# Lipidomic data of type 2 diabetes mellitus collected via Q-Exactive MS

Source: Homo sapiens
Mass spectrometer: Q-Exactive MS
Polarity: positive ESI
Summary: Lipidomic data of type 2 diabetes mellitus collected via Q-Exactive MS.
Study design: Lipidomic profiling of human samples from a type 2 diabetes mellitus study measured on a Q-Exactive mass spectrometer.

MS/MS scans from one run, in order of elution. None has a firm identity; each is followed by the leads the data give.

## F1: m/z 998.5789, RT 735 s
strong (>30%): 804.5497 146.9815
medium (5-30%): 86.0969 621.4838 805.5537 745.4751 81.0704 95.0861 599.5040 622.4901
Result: Small ions: 95.0861 C7H11+, 86.0969 C5H12N+, 81.0704 C6H9+. Formula: undetermined. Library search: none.

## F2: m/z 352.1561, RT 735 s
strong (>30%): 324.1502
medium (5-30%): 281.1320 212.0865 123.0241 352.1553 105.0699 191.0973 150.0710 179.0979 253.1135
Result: Small ions: 105.0699 C8H9+. Formula: undetermined. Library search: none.

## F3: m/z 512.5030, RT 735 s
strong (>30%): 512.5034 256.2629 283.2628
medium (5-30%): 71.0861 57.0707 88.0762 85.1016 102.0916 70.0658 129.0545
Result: Ion formula C32H66NO3+; adduct and structure open. Class: Fatty Acyls. Estimated probability 0.99.

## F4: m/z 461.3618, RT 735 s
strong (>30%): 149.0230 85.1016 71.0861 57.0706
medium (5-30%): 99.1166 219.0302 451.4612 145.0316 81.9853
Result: Main product ions: 149.0230 C8H5O3+, 85.1016 C6H13+, 71.0861 C5H11+, 57.0706 C4H9+. [M+H]+ of C29H48O4; a weak lead is CC(C)CCCCCCCCOC(=O)c1ccccc1C(=O)OCCCCCCCC(C)C or something close to it. Class: Benzene and substituted derivatives. Estimated probability 0.51.
Ranked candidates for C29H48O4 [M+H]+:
- CC(C)CCCCCCCCOC(=O)c1ccccc1C(=O)OCCCCCCCC(C)C, p=16%
- 1-O-decyl 2-O-undecyl benzene-1,2-dicarboxylate, CCCCCCCCCCCOC(=O)c1ccccc1C(=O)OCCCCCCCCCC, p=8%
- CC(C)CCCCCCCCCCOC(=O)c1ccccc1C(=O)OCCCCCC(C)C, p=5%
- 1-O-decyl 2-O-(9-methyldecyl) benzene-1,2-dicarboxylate, CCCCCCCCCCOC(=O)c1ccccc1C(=O)OCCCCCCCCC(C)C, p=4%
- 2-O-(8-methylnonyl) 1-O-undecyl benzene-1,2-dicarboxylate, CCCCCCCCCCCOC(=O)c1ccccc1C(=O)OCCCCCCCC(C)C, p=3%
- other, p=64%

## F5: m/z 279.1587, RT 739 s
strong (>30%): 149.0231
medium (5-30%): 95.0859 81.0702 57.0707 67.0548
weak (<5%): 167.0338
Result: Fragment formulas: 149.0231 C8H5O3+, 95.0859 C7H11+, 81.0702 C6H9+, 57.0707 C4H9+. [M+H]+ of C16H22O4; a weak lead is Dibutyl phthalate, CCCCOC(=O)c1ccccc1C(=O)OCCCC or something close to it. Class: Benzene and substituted derivatives. Estimated probability 0.66.
Ranked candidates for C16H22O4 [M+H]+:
- Dibutyl phthalate, CCCCOC(=O)c1ccccc1C(=O)OCCCC, p=66%
- Diisobutyl phthalate, CC(C)COC(=O)c1ccccc1C(=O)OCC(C)C, p=8%
- other, p=26%

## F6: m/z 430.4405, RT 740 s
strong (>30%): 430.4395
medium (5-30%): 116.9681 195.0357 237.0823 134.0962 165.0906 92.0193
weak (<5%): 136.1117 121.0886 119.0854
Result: Small ions: 136.1117 C9H14N+, 134.0962 C9H12N+, 119.0854 C9H11+. Formula: undetermined. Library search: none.

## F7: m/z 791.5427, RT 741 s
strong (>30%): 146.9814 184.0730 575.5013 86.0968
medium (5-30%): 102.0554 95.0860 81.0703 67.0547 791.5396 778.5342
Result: Tentative composition C45H77NO8P+. What was isolated is the M+1 isotope of that ion. Estimated probability 0.54.

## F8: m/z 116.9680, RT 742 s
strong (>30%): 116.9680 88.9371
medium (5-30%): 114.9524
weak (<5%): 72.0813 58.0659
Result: Likely inorganic or metal-containing ion. Estimated probability 0.80.

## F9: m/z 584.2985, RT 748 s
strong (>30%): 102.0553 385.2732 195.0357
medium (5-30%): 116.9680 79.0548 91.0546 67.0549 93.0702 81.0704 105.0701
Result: Small ions: 102.0553 C4H8NO2+, 93.0702 C7H9+, 91.0546 C7H7+, 81.0704 C6H9+, 79.0548 C6H7+. Commonly read as 91.0546 (benzyl or tropylium), though other structures fit. Formula candidates: C29H47NO9P+, score 0.32. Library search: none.

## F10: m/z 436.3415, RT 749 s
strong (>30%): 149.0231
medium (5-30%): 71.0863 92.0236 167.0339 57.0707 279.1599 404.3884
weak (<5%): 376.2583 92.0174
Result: Main product ions: 167.0339 C8H7O4+, 149.0231 C8H5O3+, 71.0863 C5H11+, 57.0707 C4H9+. Likely formula C26H42O4 ([M+NH4]+, ion C26H46NO4+). Class: Benzene and substituted derivatives. Estimated probability 0.90.
Ranked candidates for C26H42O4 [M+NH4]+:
- Dinonyl phthalate, CCCCCCCCCOC(=O)c1ccccc1C(=O)OCCCCCCCCC, p=11%
- Octyl decyl phthalate, CCCCCCCCCCOC(=O)c1ccccc1C(=O)OCCCCCCCC, p=5%
- 1-O-heptyl 2-O-undecyl benzene-1,2-dicarboxylate, CCCCCCCCCCCOC(=O)c1ccccc1C(=O)OCCCCCCC, p=4%
- bis(2-ethylheptyl) benzene-1,2-dicarboxylate, CCCCCC(CC)COC(=O)c1ccccc1C(=O)OCC(CC)CCCCC, p=3%
- other, p=77%

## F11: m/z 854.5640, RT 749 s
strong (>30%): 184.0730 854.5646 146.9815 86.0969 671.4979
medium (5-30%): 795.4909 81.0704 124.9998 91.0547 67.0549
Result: Ion formula C48H82NNaO8P+; adduct and structure open. Class: Glycerophospholipids. This scan alone may not settle the call. Estimated probability 0.91.

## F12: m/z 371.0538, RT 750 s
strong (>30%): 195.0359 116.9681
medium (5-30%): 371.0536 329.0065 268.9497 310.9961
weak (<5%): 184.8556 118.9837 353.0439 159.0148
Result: Likely metal adduct ion. Estimated probability 0.78.

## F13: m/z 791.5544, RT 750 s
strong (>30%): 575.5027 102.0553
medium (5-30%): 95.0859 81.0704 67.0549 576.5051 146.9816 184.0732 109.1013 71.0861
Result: Tentative composition C41H80N2O10P+. Another ion of the same compound would help confirm this. Estimated probability 0.81.

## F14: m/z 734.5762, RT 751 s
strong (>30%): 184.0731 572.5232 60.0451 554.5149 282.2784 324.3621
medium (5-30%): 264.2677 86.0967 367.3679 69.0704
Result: Losses from the precursor: C6H12O6 to 554.5149. Small ions: 86.0967 C5H12N+, 69.0704 C5H9+. Formula: undetermined. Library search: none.

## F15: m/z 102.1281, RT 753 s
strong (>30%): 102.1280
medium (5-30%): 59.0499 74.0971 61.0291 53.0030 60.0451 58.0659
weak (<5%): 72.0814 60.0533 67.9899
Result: Losses from the precursor: C2H4 to 74.0971. Tentative composition C6H16N+.

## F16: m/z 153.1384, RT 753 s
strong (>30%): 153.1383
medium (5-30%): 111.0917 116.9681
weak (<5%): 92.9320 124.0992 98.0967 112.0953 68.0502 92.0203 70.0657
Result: Losses from the precursor: C3H6 to 111.0917. Main product ions: 111.0917 C6H11N2+, 98.0967 C6H12N+, 70.0657 C4H8N+, 68.0502 C4H6N+. Ion formula C9H17N2+; adduct and structure open.

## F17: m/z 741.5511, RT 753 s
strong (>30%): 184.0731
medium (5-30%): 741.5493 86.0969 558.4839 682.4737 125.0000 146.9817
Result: Tentative composition C39H79N2NaO7P+. Estimated probability 0.77.

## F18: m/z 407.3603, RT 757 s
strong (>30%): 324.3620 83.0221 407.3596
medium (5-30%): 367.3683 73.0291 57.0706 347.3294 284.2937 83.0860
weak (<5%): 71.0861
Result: Small ions: 83.0860 C6H11+, 73.0291 C3H5O2+. Formula: undetermined. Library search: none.

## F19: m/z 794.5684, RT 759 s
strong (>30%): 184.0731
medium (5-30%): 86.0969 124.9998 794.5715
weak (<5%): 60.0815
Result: Fragments: 184.0731 C5H15NO4P+, 86.0969 C5H12N+. Tentative composition C45H81NO8P+. Estimated probability 0.62.

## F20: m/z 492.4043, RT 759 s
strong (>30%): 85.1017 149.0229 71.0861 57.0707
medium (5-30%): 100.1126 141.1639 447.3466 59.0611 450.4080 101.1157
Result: Tentative composition C30H54NO4+. Class: Benzene and substituted derivatives. Estimated probability 0.82.

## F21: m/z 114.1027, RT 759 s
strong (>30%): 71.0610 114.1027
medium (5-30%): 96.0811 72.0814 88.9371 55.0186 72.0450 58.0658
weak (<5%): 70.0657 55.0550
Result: Main product ions: 72.0814 C4H10N+, 71.0610 C3H7N2+. Likely formula C5H11N3 ([M+H]+, ion C5H12N3+). Estimated probability 0.73.

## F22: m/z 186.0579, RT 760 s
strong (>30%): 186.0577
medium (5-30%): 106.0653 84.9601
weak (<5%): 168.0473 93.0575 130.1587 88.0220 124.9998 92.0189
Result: Losses from the precursor: H2O to 168.0473. Fragment formulas: 168.0473 C8H10NOS+, 106.0653 C7H8N+, 88.0220 C3H6NS+. Tentative composition C8H12NO2S+. Estimated probability 0.62.

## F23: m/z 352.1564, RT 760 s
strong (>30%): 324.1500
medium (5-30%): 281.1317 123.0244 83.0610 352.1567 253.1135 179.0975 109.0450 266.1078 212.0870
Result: Small ions: 83.0610 C4H7N2+. Formula: undetermined. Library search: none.

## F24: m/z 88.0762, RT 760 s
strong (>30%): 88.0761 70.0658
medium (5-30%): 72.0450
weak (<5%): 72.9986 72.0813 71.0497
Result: Losses from the precursor: H2O to 70.0658. Fragment formulas: 72.0450 C3H6NO+, 70.0658 C4H8N+. Likely formula C4H9NO ([M+H]+, ion C4H10NO+). Estimated probability 0.83.

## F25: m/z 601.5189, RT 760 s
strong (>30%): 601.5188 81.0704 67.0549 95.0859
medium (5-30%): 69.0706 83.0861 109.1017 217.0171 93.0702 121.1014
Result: Main product ions: 95.0859 C7H11+, 81.0704 C6H9+, 69.0706 C5H9+, 67.0549 C5H7+. Likely formula C39H70O5 ([M+H-H2O]+, ion C39H69O4+). Class: Glycerolipids. Estimated probability 0.89.

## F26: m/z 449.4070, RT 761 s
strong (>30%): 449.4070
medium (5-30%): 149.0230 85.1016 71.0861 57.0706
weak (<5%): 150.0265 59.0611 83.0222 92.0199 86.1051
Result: Small ions: 85.1016 C6H13+, 71.0861 C5H11+. Formula: undetermined. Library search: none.

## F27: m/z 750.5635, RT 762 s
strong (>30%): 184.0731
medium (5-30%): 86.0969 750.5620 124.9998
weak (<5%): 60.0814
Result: Ion formula C40H81NO9P+; adduct and structure open. Class: Glycerophospholipids. Estimated probability 1.00.

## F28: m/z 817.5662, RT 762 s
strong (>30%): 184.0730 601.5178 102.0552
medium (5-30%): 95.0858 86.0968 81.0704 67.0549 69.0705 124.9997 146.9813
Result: Small ions: 102.0552 C4H8NO2+, 95.0858 C7H11+, 86.0968 C5H12N+, 81.0704 C6H9+, 67.0549 C5H7+. Formula: undetermined. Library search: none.

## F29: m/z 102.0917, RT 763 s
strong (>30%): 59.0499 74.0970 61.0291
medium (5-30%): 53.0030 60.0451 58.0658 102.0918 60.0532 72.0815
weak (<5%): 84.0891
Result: Losses from the precursor: CO to 74.0970, C3H6 to 60.0451. Fragment formulas: 74.0970 C4H12N+, 60.0451 C2H6NO+, 59.0499 C3H7O+, 58.0658 C3H8N+. Tentative composition C5H12NO+. Estimated probability 0.90.

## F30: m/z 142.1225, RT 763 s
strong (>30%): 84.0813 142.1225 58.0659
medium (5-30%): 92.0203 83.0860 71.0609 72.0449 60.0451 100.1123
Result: Likely formula C8H15NO ([M+H]+, ion C8H16NO+). Estimated probability 0.72.

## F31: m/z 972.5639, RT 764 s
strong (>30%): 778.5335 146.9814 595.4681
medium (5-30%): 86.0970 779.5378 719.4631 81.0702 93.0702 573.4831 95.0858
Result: Small ions: 95.0858 C7H11+, 93.0702 C7H9+, 86.0970 C5H12N+, 81.0702 C6H9+. Formula: undetermined. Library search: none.

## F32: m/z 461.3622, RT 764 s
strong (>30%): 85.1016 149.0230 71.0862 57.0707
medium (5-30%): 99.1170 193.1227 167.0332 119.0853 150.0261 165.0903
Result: Fragments: 193.1227 C12H17O2+, 149.0230 C8H5O3+, 99.1170 C7H15+, 85.1016 C6H13+, 71.0862 C5H11+, 57.0707 C4H9+. [M+H]+ of C29H48O4; a weak lead is CC(C)CCCCCCCCOC(=O)c1ccccc1C(=O)OCCCCCCCC(C)C or something close to it. Class: Benzene and substituted derivatives. Estimated probability 0.51.
Ranked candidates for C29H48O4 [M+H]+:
- CC(C)CCCCCCCCOC(=O)c1ccccc1C(=O)OCCCCCCCC(C)C, p=16%
- 1-O-decyl 2-O-undecyl benzene-1,2-dicarboxylate, CCCCCCCCCCCOC(=O)c1ccccc1C(=O)OCCCCCCCCCC, p=8%
- CC(C)CCCCCCCCCCOC(=O)c1ccccc1C(=O)OCCCCCC(C)C, p=5%
- 1-O-decyl 2-O-(9-methyldecyl) benzene-1,2-dicarboxylate, CCCCCCCCCCOC(=O)c1ccccc1C(=O)OCCCCCCCCC(C)C, p=4%
- 2-O-(8-methylnonyl) 1-O-undecyl benzene-1,2-dicarboxylate, CCCCCCCCCCCOC(=O)c1ccccc1C(=O)OCCCCCCCC(C)C, p=3%
- other, p=64%

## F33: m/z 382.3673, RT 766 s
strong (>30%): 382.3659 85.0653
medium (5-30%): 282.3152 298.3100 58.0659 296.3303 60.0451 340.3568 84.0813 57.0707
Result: Losses from the precursor: C2H2O to 340.3568. Formula candidates: C24H48NO2+, score 0.53. If right, neutral C24H47NO2, [M+H]+. Under C24H48NO2+: fragments: 298.3100 C19H40NO+, 282.3152 C19H40N+, 85.0653 C5H9O+. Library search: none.

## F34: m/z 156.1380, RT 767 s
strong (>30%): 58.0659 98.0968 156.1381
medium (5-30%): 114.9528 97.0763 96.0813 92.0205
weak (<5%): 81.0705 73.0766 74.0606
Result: Tentatively Triacetonamine, CC1(C)CC(=O)CC(C)(C)N1 (C9H17NO, [M+H]+). Estimated probability 0.66.
Ranked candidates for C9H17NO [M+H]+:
- Triacetonamine, CC1(C)CC(=O)CC(C)(C)N1, p=66%
- other, p=34%
